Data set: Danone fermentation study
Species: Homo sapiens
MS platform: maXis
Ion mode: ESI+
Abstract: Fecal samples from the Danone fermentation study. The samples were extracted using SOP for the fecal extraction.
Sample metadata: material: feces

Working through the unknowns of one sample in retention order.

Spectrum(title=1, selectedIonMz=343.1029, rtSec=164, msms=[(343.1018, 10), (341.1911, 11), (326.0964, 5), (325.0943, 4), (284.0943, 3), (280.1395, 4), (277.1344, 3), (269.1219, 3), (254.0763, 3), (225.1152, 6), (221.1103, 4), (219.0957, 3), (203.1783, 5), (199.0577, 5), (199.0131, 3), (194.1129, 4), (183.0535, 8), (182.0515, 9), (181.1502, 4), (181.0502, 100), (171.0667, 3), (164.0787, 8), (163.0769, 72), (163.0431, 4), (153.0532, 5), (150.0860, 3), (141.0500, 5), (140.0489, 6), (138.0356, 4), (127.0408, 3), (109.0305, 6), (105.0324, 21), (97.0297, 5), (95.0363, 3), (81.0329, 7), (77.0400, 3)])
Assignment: Ion formula probably C15H19O9+. A better scan would help confirm this.

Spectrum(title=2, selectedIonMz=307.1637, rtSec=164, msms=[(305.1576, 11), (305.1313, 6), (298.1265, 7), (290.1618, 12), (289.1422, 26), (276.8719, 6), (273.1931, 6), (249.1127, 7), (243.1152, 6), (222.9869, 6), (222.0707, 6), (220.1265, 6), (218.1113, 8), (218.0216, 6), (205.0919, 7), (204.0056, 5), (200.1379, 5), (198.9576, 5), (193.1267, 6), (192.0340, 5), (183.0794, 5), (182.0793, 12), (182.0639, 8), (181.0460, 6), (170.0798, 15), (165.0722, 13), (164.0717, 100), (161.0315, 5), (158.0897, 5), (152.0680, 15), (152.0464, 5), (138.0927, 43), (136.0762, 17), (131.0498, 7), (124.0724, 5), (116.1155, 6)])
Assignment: Ion formula probably C14H24N2NaO4+. A better scan would help confirm this.

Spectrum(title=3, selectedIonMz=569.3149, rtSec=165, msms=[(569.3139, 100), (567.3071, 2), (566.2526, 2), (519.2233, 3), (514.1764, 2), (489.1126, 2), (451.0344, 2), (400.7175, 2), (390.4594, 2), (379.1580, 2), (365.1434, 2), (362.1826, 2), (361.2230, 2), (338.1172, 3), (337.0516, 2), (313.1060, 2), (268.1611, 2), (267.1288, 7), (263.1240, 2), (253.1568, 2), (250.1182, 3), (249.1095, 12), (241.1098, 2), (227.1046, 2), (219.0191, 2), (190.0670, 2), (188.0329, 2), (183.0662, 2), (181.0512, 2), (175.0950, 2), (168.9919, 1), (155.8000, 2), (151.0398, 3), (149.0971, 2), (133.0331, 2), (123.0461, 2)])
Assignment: The ion is C24H50NaO13+. Another ion of the same compound would help confirm this.

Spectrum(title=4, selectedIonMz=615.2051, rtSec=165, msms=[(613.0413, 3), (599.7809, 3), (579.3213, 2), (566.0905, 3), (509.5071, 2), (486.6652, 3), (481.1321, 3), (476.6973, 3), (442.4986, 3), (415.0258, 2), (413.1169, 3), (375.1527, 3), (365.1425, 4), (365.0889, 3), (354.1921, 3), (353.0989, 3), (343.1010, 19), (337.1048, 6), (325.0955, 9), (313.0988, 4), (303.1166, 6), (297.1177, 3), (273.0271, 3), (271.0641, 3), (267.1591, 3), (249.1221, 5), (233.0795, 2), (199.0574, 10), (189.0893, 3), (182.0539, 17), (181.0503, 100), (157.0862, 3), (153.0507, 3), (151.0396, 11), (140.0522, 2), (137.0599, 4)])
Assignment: Ion formula probably C31H35O13+. A better scan would help confirm this. Confidence 0.75.
Assigned peaks: 343.1010 = C15H19O9+ | 303.1166 = C24H15+ | 181.0503 = C9H9O4+ | 151.0396 = C8H7O3+

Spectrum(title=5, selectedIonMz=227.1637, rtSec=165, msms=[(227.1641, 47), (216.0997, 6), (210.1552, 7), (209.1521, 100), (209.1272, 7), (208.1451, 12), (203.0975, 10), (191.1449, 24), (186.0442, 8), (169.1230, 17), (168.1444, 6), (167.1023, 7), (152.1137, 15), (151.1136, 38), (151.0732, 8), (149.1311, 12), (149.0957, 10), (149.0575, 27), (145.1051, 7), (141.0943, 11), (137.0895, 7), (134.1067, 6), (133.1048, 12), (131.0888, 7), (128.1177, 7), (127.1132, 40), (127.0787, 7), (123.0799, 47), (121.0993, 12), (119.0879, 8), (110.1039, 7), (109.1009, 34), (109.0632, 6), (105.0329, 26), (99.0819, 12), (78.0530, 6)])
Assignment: Ion formula probably C13H23O3+.

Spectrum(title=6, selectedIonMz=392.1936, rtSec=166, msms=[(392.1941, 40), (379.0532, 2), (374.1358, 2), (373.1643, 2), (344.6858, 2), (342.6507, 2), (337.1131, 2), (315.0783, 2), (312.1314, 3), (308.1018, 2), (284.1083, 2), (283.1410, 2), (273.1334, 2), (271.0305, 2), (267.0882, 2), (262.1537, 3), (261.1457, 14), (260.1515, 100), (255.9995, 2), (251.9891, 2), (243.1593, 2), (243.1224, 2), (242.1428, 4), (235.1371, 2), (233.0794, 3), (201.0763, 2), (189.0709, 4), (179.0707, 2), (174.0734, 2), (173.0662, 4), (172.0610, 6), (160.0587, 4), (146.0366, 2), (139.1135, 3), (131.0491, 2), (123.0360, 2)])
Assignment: Ion formula probably C18H26N5O5+. Confidence 0.62.
Ranked candidates for C18H25N5O5 [M+H]+: CCCCCC(O)C#Cc1nc(N)c2ncn(C3OC(CO)C(O)C3O)c2n1: 0.15 | CC(C)CC(C)(O)C#Cc1nc(N)c2ncn(C3OC(CO)C(O)C3O)c2n1: 0.12 | CCCCC#Cc1nc(NOCC)c2ncn(C3OC(CO)C(O)C3O)c2n1: 0.08 | other: 0.65

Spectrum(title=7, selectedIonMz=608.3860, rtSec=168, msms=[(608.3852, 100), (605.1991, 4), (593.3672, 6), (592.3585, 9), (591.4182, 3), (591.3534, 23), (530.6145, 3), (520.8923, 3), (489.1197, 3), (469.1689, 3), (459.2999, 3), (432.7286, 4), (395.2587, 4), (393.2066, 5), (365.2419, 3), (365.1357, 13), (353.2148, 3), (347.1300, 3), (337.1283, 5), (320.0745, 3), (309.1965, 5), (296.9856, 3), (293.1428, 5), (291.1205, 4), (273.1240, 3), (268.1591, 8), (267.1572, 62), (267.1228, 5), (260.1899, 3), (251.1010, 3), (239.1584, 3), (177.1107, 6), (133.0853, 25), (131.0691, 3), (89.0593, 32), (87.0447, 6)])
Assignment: The ion is C26H58NO14+. A better scan would help confirm this.

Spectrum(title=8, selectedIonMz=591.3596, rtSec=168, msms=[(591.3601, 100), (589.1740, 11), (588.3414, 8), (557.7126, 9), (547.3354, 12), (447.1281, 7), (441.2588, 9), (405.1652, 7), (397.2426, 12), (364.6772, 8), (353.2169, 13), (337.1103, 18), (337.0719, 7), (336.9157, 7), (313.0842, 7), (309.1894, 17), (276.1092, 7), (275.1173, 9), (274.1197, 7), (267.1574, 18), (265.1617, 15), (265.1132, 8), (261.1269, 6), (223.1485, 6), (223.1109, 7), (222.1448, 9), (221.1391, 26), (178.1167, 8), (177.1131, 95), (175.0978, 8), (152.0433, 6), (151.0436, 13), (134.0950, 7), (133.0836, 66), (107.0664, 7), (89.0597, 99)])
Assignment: Likely HO-PEG13-OH, OCCOCCOCCOCCOCCOCCOCCOCCOCCOCCOCCOCCOCCO (C26H54O14, [M+H]+).

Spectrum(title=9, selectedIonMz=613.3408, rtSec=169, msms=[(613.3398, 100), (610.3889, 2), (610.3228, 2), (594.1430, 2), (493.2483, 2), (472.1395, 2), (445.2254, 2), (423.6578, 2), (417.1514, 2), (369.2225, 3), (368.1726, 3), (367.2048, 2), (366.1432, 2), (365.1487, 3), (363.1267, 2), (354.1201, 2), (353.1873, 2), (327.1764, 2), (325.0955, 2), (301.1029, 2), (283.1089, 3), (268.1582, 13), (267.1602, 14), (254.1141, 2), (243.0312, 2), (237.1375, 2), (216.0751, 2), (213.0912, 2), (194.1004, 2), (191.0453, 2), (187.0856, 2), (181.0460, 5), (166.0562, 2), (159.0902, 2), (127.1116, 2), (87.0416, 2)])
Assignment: The ion is C26H54NaO14+. Another ion of the same compound would help confirm this.

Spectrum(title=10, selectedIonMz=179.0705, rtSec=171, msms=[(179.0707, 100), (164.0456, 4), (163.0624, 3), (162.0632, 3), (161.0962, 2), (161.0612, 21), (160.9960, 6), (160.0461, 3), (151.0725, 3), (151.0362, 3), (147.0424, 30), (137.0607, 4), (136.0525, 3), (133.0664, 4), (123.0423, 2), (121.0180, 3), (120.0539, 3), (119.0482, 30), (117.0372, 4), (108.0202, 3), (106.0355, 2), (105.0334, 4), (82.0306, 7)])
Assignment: The ion is C10H11O3+.

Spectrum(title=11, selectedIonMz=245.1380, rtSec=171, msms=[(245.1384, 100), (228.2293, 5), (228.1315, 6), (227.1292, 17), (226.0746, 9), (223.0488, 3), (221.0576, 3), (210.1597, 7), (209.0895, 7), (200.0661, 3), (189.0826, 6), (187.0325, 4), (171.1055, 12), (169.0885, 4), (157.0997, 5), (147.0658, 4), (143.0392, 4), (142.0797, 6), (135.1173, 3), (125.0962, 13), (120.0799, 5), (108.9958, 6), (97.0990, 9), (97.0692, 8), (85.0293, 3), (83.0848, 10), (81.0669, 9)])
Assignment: Precursor loses C6H10O5 to 83.0848. By mass alone: 135.1173 C10H15+, 125.0962 C8H13O+.

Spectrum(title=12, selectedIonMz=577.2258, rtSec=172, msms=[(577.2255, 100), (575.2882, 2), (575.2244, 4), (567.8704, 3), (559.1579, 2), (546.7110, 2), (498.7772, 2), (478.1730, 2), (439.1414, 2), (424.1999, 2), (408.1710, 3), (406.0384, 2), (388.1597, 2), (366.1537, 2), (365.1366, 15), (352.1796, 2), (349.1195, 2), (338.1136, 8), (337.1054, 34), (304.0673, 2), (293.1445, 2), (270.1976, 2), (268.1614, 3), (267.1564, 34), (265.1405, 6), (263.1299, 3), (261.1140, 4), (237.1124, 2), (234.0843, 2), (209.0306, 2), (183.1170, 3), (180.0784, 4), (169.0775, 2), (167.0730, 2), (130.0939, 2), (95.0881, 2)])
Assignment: Ion formula probably C27H38NaO12+. A better scan would help confirm this. Confidence 0.82.
Assigned peaks: 577.2255 = C27H38NaO12+ precursor | 365.1366 = C20H22NaO5+ | 337.1054 = C18H18NaO5+ | 267.1564 = C13H24NaO4+ | 265.1405 = C13H22NaO4+ | 237.1124 = C13H17O4+ | 183.1170 = C14H15+ | 180.0784 = C10H12O3+•

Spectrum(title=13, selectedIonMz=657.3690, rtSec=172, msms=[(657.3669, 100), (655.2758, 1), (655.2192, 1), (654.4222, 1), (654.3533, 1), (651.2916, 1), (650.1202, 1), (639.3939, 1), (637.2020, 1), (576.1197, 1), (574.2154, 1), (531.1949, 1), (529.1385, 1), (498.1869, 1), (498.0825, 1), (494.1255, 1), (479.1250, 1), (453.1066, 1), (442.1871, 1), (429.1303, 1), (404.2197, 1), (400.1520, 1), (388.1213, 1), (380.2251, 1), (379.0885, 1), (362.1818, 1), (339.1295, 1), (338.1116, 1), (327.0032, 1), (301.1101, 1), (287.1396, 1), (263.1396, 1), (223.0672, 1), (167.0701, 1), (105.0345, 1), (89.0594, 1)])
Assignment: Ion formula probably C28H58NaO15+. Another ion of the same compound would help confirm this.

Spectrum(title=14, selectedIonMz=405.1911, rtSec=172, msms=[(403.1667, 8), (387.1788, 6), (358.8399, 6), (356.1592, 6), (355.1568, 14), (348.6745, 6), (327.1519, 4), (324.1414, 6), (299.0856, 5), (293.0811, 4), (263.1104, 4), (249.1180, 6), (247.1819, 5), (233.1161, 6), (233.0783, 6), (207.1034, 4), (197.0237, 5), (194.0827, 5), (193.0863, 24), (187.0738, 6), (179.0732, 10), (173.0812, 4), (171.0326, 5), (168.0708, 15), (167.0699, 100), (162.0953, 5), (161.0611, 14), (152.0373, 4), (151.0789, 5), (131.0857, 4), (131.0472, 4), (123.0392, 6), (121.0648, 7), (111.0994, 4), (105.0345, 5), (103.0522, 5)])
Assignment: C22H29O7+; most likely C22H28O7 as [M+H]+. No structure assigned. Confidence 0.81.
Ranked candidates for C22H28O7 [M+H]+: COc1cc(CCC(=O)CC(O)CCc2cc(OC)c(O)c(OC)c2)ccc1O: 0.10 | other: 0.90
Assigned peaks: 387.1788 = C22H27O6+ loss of H2O | 193.0863 = C11H13O3+ | 173.0812 = C8H13O4+ | 167.0699 = C9H11O3+ | 131.0857 = C10H11+ | 121.0648 = C8H9O+

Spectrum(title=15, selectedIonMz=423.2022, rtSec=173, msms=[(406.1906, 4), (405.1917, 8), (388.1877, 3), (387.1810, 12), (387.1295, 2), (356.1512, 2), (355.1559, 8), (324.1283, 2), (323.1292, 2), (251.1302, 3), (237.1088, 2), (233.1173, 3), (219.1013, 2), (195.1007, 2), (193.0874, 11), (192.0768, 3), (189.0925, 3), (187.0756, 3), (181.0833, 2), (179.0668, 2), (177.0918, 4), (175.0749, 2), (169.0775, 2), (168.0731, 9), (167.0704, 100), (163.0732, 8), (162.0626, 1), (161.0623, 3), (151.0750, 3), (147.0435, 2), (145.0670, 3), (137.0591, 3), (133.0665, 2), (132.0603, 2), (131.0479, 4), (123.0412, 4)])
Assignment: C22H31O8+; most likely C22H30O8 as [M+H]+. No structure assigned. A better scan would help confirm this. Confidence 0.76.
Ranked candidates for C22H30O8 [M+H]+: 5,5'-Dimethoxysecoisolariciresinol, COc1cc(CC(CO)C(CO)Cc2cc(OC)c(O)c(OC)c2)cc(OC)c1O: 0.30 | COc1cc(O)c(C(O)C(C)C(CO)Cc2cc(O)c(OC)c(OC)c2)cc1OC (in silico): 0.03 | other: 0.67
Assigned peaks: 405.1917 = C22H29O7+ loss of H2O | 387.1810 = C22H27O6+ loss of 2 H2O | 177.0918 = C11H13O2+ | 167.0704 = C9H11O3+

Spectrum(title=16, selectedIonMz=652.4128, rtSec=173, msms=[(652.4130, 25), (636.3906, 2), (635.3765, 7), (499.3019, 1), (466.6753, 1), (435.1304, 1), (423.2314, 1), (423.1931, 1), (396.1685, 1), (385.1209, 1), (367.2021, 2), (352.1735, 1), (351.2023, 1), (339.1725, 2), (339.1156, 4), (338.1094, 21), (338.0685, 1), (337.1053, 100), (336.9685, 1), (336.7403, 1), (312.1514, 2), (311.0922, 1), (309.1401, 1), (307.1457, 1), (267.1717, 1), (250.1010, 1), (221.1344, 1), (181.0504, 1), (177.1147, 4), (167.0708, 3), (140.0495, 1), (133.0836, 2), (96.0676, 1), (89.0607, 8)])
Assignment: Ion formula probably C28H62NO15+.
